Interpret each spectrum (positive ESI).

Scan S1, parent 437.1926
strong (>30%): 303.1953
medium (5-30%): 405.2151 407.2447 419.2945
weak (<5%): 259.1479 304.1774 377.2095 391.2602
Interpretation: Tentative composition C24H30NaO6+. Another ion of the same compound would help confirm this. Estimated probability 0.78. It comes off at 689 s.

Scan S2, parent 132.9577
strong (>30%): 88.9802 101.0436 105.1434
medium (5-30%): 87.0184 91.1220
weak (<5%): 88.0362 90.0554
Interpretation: Reads as inorganic or metal-containing ion. This scan alone may not settle the call. Estimated probability 0.64. It comes off at 689 s.

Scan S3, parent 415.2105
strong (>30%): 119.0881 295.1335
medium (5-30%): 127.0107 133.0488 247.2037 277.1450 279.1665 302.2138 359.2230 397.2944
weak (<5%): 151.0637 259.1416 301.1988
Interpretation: Tentative composition C24H31O6+. This scan alone may not settle the call. Some main peaks are unassigned, so the spectrum may be mixed. It comes off at 689 s.

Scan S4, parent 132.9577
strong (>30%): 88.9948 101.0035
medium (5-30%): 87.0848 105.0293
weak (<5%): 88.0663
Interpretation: Reads as inorganic or metal-containing ion. This scan alone may not settle the call. Estimated probability 0.69. It comes off at 690 s.

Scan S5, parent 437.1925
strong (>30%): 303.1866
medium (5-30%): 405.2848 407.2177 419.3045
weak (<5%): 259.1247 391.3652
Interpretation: Tentative composition C24H30NaO6+. Another ion of the same compound would help confirm this. Some main peaks are unassigned, so the spectrum may be mixed. It comes off at 690 s.

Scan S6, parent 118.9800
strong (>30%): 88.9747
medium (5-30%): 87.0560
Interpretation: Reads as inorganic or metal-containing ion. This scan alone may not settle the call. Estimated probability 0.78. It comes off at 690 s.

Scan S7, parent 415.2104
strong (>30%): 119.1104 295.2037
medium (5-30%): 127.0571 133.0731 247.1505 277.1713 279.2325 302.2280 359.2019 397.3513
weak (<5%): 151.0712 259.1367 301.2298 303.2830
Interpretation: Tentative composition C24H31O6+. This scan alone may not settle the call. Some main peaks are unassigned, so the spectrum may be mixed. It comes off at 690 s.

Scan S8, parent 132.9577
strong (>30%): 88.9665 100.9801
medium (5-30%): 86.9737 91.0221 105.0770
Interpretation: Reads as inorganic or metal-containing ion. This scan alone may not settle the call. Estimated probability 0.75. It comes off at 691 s.

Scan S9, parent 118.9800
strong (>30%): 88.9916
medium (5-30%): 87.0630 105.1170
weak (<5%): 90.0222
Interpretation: Reads as inorganic or metal-containing ion. This scan alone may not settle the call. Estimated probability 0.78. It comes off at 691 s.

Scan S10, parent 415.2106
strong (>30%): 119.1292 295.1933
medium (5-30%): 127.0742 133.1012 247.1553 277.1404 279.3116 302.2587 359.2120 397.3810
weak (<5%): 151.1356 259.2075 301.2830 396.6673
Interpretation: Tentative composition C24H31O6+. This scan alone may not settle the call. Some main peaks are unassigned, so the spectrum may be mixed. It comes off at 691 s.

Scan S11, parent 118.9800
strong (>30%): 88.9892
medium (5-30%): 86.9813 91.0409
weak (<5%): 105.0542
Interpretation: Reads as inorganic or metal-containing ion. This scan alone may not settle the call. Estimated probability 0.78. It comes off at 691 s.

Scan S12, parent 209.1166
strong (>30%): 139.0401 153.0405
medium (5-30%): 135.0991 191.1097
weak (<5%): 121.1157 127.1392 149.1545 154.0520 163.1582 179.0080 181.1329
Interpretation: Ion formula C12H17O3+; adduct and structure open. This scan alone may not settle the call. Some main peaks are unassigned, so the spectrum may be mixed. It comes off at 692 s.

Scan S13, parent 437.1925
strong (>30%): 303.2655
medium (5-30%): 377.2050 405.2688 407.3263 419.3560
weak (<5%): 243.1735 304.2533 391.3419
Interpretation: Tentative composition C24H30NaO6+. Another ion of the same compound would help confirm this. Some main peaks are unassigned, so the spectrum may be mixed. It comes off at 692 s.

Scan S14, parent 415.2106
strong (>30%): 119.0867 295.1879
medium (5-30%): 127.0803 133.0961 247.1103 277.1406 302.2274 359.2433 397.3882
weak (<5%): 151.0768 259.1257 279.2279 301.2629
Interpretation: Tentative composition C24H31O6+. This scan alone may not settle the call. Estimated probability 0.79. It comes off at 692 s.
Assigned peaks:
- 295.1879 = C17H27O4+
- 119.0867 = C9H11+

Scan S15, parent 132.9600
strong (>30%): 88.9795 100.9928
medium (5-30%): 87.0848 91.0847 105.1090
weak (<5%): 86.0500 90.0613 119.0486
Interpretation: Reads as inorganic or metal-containing ion. This scan alone may not settle the call. Estimated probability 0.78. It comes off at 692 s.

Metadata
Organism or sample type: Homo sapiens
Acquired on: LTQ Orbitrap Velos (Thermo Scientific)
Sample metadata: material: maternal plasma
Project: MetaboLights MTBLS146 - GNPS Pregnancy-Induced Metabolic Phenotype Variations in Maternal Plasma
